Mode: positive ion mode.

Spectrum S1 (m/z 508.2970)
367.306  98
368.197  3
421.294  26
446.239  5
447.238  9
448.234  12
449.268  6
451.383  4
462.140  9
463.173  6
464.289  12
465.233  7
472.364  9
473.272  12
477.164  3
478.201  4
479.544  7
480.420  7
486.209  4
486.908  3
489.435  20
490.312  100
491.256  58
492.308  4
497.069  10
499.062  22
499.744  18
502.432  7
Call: Best ion formula, uncertain: C24H47NO8P+. This scan alone may not settle the call. Eluted at 0.6 min.

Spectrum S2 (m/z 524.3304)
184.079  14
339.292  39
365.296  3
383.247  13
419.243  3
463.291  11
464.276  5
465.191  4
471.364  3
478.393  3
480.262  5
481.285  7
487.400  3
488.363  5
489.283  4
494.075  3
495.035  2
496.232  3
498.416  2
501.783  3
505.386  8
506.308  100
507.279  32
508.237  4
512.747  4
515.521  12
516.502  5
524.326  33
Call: Best ion formula, uncertain: C25H51NO8P+. Much of the strong signal is not assigned to this ion. Eluted at 0.7 min.

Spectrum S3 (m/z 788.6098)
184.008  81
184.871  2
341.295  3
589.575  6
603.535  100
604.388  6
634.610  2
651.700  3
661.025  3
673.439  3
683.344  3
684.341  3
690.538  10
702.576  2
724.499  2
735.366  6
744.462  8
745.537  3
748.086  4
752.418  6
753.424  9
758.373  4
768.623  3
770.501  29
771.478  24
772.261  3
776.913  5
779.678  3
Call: Best ion formula, uncertain: C44H87NO8P+. Eluted at 1.3 min.

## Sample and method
Species: Homo sapiens
Acquired on: LTQ Orbitrap Velos
Preparation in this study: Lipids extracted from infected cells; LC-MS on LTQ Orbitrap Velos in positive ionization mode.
Strain: 2B4
Time: 12 h post-infection
Method: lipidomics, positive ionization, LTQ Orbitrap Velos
Material: cells
Treatment: icSARS-CoV delta ORF6 mutant infection
Dose: MOI 5
Data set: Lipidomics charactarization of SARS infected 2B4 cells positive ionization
